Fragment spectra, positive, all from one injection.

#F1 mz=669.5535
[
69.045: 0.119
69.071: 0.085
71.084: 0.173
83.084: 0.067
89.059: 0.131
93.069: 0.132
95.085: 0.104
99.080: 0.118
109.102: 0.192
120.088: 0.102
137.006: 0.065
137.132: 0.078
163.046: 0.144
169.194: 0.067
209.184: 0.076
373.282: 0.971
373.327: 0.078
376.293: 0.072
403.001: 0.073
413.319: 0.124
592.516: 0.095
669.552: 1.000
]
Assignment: By mass alone: 169.194 C12H25+, 137.132 C10H17+, 109.102 C8H13+, 95.085 C7H11+, 93.069 C7H9+, 89.059 C4H9O2+, 69.045 C3H5N2+. No confident formula. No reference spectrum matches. Observed at 11.1 min.

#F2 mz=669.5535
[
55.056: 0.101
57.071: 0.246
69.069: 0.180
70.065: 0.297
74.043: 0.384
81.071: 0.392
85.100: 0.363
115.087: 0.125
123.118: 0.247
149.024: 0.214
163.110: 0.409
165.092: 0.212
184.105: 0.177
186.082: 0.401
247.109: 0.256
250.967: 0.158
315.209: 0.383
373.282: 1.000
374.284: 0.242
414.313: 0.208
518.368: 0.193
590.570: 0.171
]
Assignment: By mass alone: 115.087 C5H11N2O+, 85.100 C6H13+, 70.065 C4H8N+, 69.069 C5H9+. Often a marker: 70.065 (proline immonium); isomers are possible. No confident formula. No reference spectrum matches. Observed at 11.2 min.

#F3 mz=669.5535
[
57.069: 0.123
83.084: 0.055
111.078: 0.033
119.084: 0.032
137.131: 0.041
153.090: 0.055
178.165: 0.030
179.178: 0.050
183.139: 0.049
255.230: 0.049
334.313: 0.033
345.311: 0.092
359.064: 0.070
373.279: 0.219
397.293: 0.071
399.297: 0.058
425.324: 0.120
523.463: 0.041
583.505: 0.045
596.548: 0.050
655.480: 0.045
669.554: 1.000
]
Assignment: By mass alone: 57.069 C4H9+. No confident formula. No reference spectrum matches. Observed at 11.1 min.

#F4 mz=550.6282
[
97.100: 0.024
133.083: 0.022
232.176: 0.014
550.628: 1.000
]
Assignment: Best ion formula, uncertain: C38H80N+. Observed at 11.1 min.

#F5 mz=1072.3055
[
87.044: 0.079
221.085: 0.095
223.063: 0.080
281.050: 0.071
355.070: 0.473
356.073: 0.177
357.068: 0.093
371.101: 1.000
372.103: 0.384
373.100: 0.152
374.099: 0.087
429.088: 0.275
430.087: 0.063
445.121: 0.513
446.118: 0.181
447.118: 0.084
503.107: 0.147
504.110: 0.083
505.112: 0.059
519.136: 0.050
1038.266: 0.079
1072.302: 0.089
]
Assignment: Reads as siloxane background ion. A better scan would help confirm this. Observed at 10.9 min.

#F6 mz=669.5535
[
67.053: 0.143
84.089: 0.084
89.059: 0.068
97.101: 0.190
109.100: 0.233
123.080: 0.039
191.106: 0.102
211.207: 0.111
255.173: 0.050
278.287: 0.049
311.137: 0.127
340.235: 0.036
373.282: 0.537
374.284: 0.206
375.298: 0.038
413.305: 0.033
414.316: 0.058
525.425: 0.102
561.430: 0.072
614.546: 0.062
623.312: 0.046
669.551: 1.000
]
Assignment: By mass alone: 97.101 C7H13+, 89.059 C4H9O2+. No confident formula. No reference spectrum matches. Observed at 11.1 min.

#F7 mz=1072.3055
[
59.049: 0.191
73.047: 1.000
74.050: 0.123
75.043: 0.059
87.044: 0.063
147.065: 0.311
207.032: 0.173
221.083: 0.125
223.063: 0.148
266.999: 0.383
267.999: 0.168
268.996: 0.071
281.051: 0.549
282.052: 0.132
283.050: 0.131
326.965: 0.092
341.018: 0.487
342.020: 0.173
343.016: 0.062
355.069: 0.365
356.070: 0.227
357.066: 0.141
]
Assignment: By mass alone: 87.044 C4H7O2+, 59.049 C3H7O+. No confident formula. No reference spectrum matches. Observed at 11.0 min.

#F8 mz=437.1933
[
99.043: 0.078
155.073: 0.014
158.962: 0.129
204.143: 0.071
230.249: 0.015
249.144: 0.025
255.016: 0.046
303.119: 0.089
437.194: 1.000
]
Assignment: Best ion formula, uncertain: C24H30NaO6+. A better scan would help confirm this. Observed at 11.0 min.

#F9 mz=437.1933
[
89.059: 0.161
141.089: 0.047 = C6H14NaO2+
437.192: 1.000 = C24H30NaO6+ precursor
]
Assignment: Best ion formula, uncertain: C24H30NaO6+. A better scan would help confirm this. Observed at 11.0 min.

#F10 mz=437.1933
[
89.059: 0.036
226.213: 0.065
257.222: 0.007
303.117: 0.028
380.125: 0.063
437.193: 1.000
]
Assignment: Best ion formula, uncertain: C24H30NaO6+. A better scan would help confirm this. Observed at 10.9 min.

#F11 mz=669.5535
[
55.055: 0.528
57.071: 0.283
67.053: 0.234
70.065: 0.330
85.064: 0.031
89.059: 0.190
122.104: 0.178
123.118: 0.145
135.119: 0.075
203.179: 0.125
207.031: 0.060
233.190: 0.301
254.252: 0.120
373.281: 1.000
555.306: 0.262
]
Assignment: By mass alone: 89.059 C4H9O2+, 70.065 C4H8N+, 55.055 C4H7+. Often a marker: 89.059 (polyethylene glycol unit), 70.065 (proline immonium); isomers are possible. No confident formula. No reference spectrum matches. Observed at 11.1 min.

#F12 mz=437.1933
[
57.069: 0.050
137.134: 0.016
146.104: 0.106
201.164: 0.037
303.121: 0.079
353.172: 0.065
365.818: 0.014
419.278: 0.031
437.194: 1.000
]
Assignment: Best ion formula, uncertain: C24H30NaO6+. A better scan would help confirm this. Observed at 11.0 min.

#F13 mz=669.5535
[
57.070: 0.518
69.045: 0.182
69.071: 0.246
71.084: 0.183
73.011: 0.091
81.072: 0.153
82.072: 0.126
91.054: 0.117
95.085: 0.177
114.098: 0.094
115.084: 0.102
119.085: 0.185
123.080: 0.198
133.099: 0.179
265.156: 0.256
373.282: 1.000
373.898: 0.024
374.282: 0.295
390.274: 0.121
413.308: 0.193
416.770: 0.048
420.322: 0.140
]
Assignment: By mass alone: 119.085 C9H11+, 95.085 C7H11+, 91.054 C7H7+, 69.071 C5H9+, 69.045 C3H5N2+, 57.070 C4H9+. No confident formula. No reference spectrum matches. Observed at 11.1 min.

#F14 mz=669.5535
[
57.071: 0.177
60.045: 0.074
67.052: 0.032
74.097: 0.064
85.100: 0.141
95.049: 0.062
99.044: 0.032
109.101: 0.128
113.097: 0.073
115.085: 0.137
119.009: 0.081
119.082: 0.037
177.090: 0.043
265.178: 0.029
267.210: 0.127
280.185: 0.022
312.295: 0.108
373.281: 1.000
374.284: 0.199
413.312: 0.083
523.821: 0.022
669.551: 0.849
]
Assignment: By mass alone: 113.097 C7H13O+, 109.101 C8H13+, 95.049 C6H7O+, 85.100 C6H13+, 74.097 C4H12N+, 60.045 C2H6NO+. No confident formula. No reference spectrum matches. Observed at 11.1 min.

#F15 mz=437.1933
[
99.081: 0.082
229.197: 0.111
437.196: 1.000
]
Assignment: Best ion formula, uncertain: C24H30NaO6+. A better scan would help confirm this. Observed at 11.1 min.

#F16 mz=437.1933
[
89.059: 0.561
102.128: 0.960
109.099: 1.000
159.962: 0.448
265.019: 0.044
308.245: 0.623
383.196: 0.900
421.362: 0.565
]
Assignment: Best ion formula, uncertain: C24H30NaO6+. A better scan would help confirm this. Some main peaks are unassigned, so the spectrum may be mixed. Observed at 11.2 min.

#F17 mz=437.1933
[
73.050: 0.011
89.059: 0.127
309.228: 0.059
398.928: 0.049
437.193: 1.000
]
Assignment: Best ion formula, uncertain: C24H30NaO6+. A better scan would help confirm this. Observed at 11.0 min.

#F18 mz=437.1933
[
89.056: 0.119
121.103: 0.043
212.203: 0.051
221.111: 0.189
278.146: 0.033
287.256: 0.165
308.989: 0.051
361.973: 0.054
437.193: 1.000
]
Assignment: Best ion formula, uncertain: C24H30NaO6+. A better scan would help confirm this. Observed at 10.9 min.

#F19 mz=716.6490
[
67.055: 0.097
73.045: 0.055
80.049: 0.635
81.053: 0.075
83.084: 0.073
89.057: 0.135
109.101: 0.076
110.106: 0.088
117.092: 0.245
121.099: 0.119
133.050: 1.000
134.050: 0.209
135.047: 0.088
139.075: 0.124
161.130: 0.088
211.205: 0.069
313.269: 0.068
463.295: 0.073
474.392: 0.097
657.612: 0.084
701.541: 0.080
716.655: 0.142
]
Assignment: By mass alone: 117.092 C6H13O2+, 109.101 C8H13+, 80.049 C5H6N+, 67.055 C5H7+. No confident formula. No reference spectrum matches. Observed at 11.0 min.

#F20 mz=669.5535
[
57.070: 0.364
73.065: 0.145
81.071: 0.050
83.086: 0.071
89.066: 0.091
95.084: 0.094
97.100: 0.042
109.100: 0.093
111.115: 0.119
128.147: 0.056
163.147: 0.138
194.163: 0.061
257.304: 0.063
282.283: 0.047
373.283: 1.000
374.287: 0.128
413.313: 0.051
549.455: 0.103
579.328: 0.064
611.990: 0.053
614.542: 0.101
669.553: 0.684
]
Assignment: By mass alone: 109.100 C8H13+, 83.086 C6H11+, 57.070 C4H9+. No confident formula. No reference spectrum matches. Observed at 11.1 min.

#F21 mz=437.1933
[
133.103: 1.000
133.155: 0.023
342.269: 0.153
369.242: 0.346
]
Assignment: Best ion formula, uncertain: C24H30NaO6+. A better scan would help confirm this. Some main peaks are unassigned, so the spectrum may be mixed. Observed at 11.0 min.

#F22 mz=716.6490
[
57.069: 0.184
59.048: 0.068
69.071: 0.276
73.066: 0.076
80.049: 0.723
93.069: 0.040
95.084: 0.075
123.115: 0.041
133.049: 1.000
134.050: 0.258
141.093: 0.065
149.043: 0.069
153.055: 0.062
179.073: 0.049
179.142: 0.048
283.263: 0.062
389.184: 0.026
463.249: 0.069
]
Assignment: By mass alone: 153.055 C8H9O3+, 80.049 C5H6N+, 69.071 C5H9+, 59.048 C3H7O+, 57.069 C4H9+. No confident formula. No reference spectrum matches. Observed at 11.0 min.

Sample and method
Instrument: 6545 Q-TOF LC/MS
Study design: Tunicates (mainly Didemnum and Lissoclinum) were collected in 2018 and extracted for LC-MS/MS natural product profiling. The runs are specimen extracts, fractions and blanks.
This injection: method: Agilent 6545 Q-TOF LC/MS; run type: blank
Dataset: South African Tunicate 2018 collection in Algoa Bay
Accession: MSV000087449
